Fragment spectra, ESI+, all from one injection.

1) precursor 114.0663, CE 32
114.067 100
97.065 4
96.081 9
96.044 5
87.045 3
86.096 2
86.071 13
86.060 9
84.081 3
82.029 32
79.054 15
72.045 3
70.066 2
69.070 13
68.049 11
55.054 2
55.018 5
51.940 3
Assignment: The ion is C4H8N3O+. The spectrum may be mixed. It comes off at 13.6 min.

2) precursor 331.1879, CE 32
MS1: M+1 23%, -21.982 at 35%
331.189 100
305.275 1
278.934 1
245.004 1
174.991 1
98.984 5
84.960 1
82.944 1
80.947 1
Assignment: Best ion formula, uncertain: C18H28NaO4+. This scan alone may not settle the call. Confidence 0.90. It comes off at 13.6 min.

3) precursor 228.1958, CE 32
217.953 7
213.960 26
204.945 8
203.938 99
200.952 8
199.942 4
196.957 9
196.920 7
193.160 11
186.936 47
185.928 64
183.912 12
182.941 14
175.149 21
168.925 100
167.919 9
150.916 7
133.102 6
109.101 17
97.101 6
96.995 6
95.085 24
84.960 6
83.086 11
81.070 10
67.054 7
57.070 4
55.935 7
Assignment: Best ion formula, uncertain: C13H26NO2+. This spectrum alone may not be enough to confirm it. Much of the strong signal is not assigned to this ion. The spectrum may be mixed. It comes off at 13.6 min.

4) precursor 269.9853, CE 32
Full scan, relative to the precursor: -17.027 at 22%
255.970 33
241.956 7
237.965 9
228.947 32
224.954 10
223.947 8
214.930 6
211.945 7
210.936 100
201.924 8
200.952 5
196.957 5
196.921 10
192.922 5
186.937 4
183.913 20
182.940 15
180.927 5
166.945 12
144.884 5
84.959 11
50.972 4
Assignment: Reads as inorganic or metal-containing ion. Confidence 0.80. It comes off at 13.6 min.

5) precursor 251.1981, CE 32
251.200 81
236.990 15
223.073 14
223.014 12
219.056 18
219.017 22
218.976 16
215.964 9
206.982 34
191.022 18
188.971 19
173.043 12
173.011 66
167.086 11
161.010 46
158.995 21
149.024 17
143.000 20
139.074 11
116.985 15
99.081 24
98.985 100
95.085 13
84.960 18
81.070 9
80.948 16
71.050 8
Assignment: Fragments with one fitting formula: 99.081 C6H11O+, 71.050 C4H7O+. No formula scored well. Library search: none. The spectrum may be mixed. It comes off at 13.6 min.

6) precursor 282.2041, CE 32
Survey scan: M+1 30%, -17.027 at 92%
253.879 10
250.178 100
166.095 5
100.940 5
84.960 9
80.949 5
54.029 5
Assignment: Best ion formula, uncertain: C14H29NNaO3+. This scan alone may not settle the call. Confidence 0.78. It comes off at 13.6 min.
Peaks: 250.178: C13H25NNaO2+ (CH4O lost)

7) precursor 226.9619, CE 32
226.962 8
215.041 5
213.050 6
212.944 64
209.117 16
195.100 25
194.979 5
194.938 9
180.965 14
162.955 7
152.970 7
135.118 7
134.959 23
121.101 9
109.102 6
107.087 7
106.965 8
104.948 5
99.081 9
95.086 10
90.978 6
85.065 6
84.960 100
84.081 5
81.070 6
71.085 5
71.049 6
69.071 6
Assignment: No formula scored well. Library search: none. The spectrum may be mixed. It comes off at 13.6 min.

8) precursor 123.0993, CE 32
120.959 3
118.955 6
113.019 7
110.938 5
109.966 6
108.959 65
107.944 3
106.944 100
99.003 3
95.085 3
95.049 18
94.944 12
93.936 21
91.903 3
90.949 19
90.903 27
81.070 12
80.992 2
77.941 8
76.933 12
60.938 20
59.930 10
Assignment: No formula scored well. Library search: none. The spectrum may be mixed. It comes off at 13.6 min.

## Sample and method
Source: Homo sapiens
MS platform: Thermo Q Exactive HF-X Orbitrap
Material: seminal plasma
Birth outcome: Not-live birth
Clinical group: normal semen quality
Sample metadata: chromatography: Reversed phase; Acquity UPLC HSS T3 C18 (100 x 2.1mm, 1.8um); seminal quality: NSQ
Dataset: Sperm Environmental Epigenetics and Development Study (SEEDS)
